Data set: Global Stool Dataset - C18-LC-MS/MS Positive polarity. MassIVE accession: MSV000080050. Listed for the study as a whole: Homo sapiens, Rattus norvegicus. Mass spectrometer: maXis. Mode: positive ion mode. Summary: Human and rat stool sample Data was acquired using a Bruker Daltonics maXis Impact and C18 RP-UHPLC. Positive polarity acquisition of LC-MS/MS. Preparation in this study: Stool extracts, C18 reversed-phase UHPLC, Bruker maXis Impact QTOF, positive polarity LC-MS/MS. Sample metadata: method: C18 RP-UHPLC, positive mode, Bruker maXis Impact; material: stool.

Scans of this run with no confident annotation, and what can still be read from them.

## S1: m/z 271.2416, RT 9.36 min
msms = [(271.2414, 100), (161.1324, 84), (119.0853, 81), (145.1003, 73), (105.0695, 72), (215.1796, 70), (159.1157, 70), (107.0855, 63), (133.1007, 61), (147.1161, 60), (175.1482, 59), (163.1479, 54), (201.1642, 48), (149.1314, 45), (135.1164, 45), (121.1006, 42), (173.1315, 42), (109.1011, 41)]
Ion formula C20H31+; adduct and structure open. This scan alone may not settle the call.
Peak formulas, by exact mass: 271.2414 C20H31+ (precursor); 215.1796 C16H23+ loss of C4H8; 201.1642 C15H21+ loss of C5H10; 175.1482 C13H19+ loss of C7H12; 173.1315 C13H17+ loss of C7H14; 163.1479 C12H19+; 161.1324 C12H17+; 159.1157 C12H15+; 149.1314 C11H17+; 147.1161 C11H15+; 145.1003 C11H13+; 135.1164 C10H15+; 133.1007 C10H13+; 121.1006 C9H13+; 119.0853 C9H11+; 109.1011 C8H13+; 107.0855 C8H11+; 105.0695 C8H9+

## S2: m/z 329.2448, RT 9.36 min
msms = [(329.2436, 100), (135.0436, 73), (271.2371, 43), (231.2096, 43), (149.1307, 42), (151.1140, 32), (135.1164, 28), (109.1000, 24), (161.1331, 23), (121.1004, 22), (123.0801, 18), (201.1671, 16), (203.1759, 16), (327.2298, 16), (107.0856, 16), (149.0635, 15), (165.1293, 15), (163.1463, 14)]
Best ion formula, uncertain: C20H34NaO2+. This scan alone may not settle the call.

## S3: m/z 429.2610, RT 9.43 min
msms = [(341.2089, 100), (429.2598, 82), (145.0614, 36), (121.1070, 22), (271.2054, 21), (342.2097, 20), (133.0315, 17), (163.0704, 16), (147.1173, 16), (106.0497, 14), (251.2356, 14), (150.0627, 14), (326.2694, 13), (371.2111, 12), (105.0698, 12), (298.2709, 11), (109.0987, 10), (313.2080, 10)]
Best ion formula, uncertain: C24H38NaO5+. This scan alone may not settle the call.
Peak formulas, by exact mass: 429.2598 C24H38NaO5+ (precursor); 147.1173 C11H15+; 145.0614 C8H10NaO+; 105.0698 C8H9+

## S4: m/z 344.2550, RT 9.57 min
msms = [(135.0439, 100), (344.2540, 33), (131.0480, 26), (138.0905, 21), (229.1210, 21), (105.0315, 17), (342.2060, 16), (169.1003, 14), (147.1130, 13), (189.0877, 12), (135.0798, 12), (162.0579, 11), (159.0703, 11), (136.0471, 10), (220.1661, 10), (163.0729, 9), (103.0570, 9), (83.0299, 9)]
Best ion formula, uncertain: C20H35NNaO2+. Another ion of the same compound would help confirm this.
Peak formulas, by exact mass: 344.2540 C20H35NNaO2+ (precursor); 229.1210 C13H18NaO2+; 220.1661 C12H23NNaO+; 189.0877 C10H14NaO2+; 169.1003 C13H13+; 163.0729 C8H12NaO2+; 138.0905 C8H12NO+; 135.0798 C9H11O+; 135.0439 C8H7O2+

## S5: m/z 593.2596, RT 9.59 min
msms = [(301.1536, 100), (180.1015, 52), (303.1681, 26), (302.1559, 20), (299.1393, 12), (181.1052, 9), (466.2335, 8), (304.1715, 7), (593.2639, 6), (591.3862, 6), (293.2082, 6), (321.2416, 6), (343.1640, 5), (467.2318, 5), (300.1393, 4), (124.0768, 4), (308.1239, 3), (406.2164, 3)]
Best ion formula, uncertain: C34H38N2NaO6+.
Candidates, with the chance of each: 0.18 Piperine, O=C(C=CC=Cc1ccc2c(c1)OCO2)N1CCCCC1 as [2M+Na]+; 0.03 Pipercyclobutanamide A(rel), O=C(C=CC1C(C=Cc2ccc3c(c2)OCO3)C(C(=O)N2CCCCC2)C1c1ccc2c(c1)OCO2)N1CCCCC1 as [M+Na]+; 0.79 not listed
Peak formulas, by exact mass: 593.2639 C34H38N2NaO6+ (precursor); 180.1015 C10H14NO2+

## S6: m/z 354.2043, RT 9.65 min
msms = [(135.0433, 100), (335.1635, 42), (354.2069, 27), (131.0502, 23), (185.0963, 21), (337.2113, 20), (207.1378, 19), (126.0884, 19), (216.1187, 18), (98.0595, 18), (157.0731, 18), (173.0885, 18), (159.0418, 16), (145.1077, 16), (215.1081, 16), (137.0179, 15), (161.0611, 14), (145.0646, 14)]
Best ion formula, uncertain: C22H28NO3+. This scan alone may not settle the call.

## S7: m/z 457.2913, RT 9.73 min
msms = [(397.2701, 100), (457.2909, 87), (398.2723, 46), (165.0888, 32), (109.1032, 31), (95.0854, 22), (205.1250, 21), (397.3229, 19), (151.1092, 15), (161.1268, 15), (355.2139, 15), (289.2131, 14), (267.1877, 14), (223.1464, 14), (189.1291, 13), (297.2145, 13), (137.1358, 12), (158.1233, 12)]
Best ion formula, uncertain: C26H42NaO5+. This scan alone may not settle the call. Much of the strong signal is not assigned to this ion.

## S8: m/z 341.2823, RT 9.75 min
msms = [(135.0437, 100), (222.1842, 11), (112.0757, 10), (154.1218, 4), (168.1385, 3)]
Ion formula C24H37O+; adduct and structure open. This scan alone may not settle the call. Much of the strong signal is not assigned to this ion.

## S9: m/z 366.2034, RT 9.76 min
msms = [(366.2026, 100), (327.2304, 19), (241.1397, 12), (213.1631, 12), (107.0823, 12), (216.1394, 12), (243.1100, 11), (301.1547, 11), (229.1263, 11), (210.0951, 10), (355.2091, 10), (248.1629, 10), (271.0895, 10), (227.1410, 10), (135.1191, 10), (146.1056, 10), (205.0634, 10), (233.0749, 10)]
Ion formula C21H29NNaO3+; adduct and structure open. Another ion of the same compound would help confirm this.

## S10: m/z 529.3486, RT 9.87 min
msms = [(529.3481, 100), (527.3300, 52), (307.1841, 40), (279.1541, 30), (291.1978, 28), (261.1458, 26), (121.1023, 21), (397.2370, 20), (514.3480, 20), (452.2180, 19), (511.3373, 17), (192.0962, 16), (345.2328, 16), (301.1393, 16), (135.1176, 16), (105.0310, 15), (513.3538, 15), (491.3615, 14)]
Best ion formula, uncertain: C30H50NaO6+. This spectrum alone may not be enough to confirm it.

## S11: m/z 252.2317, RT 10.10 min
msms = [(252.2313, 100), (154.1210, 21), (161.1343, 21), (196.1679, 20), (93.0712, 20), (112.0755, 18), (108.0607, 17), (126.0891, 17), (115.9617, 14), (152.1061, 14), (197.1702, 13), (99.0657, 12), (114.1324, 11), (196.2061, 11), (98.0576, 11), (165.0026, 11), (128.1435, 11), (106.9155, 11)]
Tentatively the lipid FA 12:2 amide of isobutylamine (C16H29NO, [M+H]+).

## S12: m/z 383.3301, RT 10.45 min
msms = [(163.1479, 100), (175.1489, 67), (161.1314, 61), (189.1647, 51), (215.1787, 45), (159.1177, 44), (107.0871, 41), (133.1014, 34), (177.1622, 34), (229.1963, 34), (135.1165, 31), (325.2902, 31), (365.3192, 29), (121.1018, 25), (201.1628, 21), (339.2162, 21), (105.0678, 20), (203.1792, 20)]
C27H43O+; most likely C27H42O as [M+H]+. No structure assigned.
Peak formulas, by exact mass: 365.3192 C27H41+ loss of H2O; 325.2902 C24H37+ loss of C3H6O; 229.1963 C17H25+; 215.1787 C16H23+; 203.1792 C15H23+; 201.1628 C15H21+; 189.1647 C14H21+; 177.1622 C13H21+; 175.1489 C13H19+; 163.1479 C12H19+; 161.1314 C12H17+; 159.1177 C12H15+; 135.1165 C10H15+; 133.1014 C10H13+; 121.1018 C9H13+

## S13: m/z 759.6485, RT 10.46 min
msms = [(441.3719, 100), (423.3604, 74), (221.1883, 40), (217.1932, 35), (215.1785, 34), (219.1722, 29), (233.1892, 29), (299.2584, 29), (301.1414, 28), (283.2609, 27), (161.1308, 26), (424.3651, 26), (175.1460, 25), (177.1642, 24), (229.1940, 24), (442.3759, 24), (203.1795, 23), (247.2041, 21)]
Best ion formula, uncertain: C48H87O6+.
Peak formulas, by exact mass: 441.3719 C30H49O2+; 301.1414 C18H21O4+; 299.2584 C18H35O3+; 283.2609 C18H35O2+; 247.2041 C17H27O+; 233.1892 C16H25O+; 229.1940 C17H25+; 221.1883 C15H25O+; 219.1722 C15H23O+; 217.1932 C16H25+; 215.1785 C16H23+; 203.1795 C15H23+; 177.1642 C13H21+; 175.1460 C13H19+; 161.1308 C12H17+

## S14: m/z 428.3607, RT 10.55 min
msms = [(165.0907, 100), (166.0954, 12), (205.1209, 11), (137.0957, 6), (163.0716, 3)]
Best ion formula, uncertain: C29H47O2+. What was isolated is the M+1 isotope of that ion.

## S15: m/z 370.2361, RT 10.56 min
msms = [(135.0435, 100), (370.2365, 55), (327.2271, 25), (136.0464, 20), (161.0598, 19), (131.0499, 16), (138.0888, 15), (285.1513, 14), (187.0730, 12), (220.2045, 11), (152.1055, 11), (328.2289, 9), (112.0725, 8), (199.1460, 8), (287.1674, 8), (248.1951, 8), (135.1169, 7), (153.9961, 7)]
Best ion formula, uncertain: C23H32NO3+.
Peak formulas, by exact mass: 370.2365 C23H32NO3+ (precursor); 220.2045 C15H26N+; 199.1460 C15H19+; 187.0730 C12H11O2+; 161.0598 C10H9O2+; 152.1055 C9H14NO+; 135.1169 C10H15+; 135.0435 C8H7O2+; 131.0499 C9H7O+

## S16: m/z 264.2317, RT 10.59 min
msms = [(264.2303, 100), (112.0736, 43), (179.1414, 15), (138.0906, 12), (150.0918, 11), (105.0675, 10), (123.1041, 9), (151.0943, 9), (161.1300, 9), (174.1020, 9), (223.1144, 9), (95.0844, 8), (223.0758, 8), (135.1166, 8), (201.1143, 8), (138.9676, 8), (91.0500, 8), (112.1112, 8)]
Ion formula C17H30NO+; adduct and structure open. This scan alone may not settle the call.

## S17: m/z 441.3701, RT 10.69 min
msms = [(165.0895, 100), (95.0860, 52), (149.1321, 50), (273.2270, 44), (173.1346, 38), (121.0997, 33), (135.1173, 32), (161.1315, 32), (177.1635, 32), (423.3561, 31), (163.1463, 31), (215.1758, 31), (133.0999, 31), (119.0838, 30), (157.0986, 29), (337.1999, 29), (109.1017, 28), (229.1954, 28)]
Ion formula C30H49O2+; adduct and structure open.

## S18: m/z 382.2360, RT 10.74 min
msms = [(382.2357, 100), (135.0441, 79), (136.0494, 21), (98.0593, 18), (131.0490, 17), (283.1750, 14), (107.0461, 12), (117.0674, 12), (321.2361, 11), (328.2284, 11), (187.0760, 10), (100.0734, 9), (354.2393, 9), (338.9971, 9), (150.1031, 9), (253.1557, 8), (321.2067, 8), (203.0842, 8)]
Best ion formula, uncertain: C24H32NO3+.
Peak formulas, by exact mass: 382.2357 C24H32NO3+ (precursor); 354.2393 C23H32NO2+ loss of CO; 328.2284 C21H30NO2+ loss of C3H2O; 253.1557 C18H21O+; 203.0842 C16H11+; 187.0760 C12H11O2+; 135.0441 C8H7O2+; 131.0490 C9H7O+; 98.0593 C5H8NO+

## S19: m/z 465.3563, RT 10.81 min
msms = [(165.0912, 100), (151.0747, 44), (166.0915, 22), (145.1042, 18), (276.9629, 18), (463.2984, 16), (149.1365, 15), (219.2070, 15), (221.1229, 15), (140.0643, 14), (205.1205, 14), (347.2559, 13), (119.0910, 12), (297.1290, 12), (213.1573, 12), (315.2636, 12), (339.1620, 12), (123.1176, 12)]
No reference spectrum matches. No formula scored well. Small ions: 123.1176 C9H15+.

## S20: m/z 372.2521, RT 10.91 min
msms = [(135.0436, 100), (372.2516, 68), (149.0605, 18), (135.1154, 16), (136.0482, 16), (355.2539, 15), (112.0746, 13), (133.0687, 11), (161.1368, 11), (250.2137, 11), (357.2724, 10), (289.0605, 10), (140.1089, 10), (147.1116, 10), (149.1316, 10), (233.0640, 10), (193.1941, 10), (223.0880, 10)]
Best ion formula, uncertain: C23H34NO3+.
Peak formulas, by exact mass: 372.2516 C23H34NO3+ (precursor); 250.2137 C16H28NO+; 193.1941 C14H25+; 149.1316 C11H17+; 149.0605 C9H9O2+; 135.1154 C10H15+; 135.0436 C8H7O2+; 112.0746 C6H10NO+

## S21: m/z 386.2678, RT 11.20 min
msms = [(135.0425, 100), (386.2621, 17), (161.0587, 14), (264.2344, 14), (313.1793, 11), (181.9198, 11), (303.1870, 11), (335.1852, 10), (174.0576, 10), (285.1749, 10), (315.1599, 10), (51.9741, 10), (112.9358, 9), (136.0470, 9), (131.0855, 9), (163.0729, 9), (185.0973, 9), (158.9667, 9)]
Best ion formula, uncertain: C24H36NO3+.
Peak formulas, by exact mass: 313.1793 C20H25O3+ loss of C4H11N; 185.0973 C13H13O+; 161.0587 C10H9O2+; 135.0425 C8H7O2+; 131.0855 C10H11+

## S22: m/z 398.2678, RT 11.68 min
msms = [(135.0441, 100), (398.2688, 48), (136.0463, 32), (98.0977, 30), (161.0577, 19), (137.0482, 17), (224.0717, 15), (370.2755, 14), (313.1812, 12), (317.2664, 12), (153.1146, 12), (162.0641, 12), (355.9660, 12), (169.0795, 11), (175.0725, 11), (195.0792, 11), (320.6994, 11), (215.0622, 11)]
Best ion formula, uncertain: C25H36NO3+.
Candidates for C25H35NO3 [M+H]+, with the chance of each: 0.15 O=C(C=CCCCCCCCCC=Cc1ccc2c(c1)OCO2)N1CCCCC1; 0.85 not listed
Peak formulas, by exact mass: 398.2688 C25H36NO3+ (precursor); 370.2755 C24H36NO2+ loss of CO; 195.0792 C14H11O+; 161.0577 C10H9O2+; 135.0441 C8H7O2+; 98.0977 C6H12N+

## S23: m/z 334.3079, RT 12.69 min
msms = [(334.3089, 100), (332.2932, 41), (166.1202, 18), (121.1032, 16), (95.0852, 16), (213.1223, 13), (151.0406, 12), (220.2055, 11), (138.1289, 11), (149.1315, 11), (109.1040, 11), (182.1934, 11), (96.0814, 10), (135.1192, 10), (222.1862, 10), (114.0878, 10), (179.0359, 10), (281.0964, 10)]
Best ion formula, uncertain: C22H40NO+. This scan alone may not settle the call.

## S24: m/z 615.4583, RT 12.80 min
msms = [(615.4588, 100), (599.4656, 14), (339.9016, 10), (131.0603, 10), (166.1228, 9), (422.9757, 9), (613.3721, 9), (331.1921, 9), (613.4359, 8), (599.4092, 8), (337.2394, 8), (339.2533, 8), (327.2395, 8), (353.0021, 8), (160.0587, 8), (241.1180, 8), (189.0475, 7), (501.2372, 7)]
Best ion formula, uncertain: C36H64NaO6+. This spectrum alone may not be enough to confirm it.

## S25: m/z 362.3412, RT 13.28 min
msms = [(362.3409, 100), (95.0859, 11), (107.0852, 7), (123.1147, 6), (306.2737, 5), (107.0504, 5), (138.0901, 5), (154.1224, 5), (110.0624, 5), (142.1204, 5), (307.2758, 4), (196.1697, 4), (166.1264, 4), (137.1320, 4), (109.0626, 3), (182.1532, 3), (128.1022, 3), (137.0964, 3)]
Best ion formula, uncertain: C24H44NO+.

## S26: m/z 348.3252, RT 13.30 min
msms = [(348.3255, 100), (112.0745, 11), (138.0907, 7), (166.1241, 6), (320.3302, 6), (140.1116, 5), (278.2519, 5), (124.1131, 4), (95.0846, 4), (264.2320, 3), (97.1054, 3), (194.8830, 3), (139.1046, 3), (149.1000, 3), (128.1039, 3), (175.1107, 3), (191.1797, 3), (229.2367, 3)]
Best ion formula, uncertain: C23H42NO+.

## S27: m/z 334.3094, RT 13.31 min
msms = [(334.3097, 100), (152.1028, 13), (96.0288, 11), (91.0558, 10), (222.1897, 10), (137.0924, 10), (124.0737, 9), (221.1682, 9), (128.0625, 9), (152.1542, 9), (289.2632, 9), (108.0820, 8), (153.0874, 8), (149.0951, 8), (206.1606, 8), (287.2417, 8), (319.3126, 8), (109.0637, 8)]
Best ion formula, uncertain: C22H40NO+. This scan alone may not settle the call.
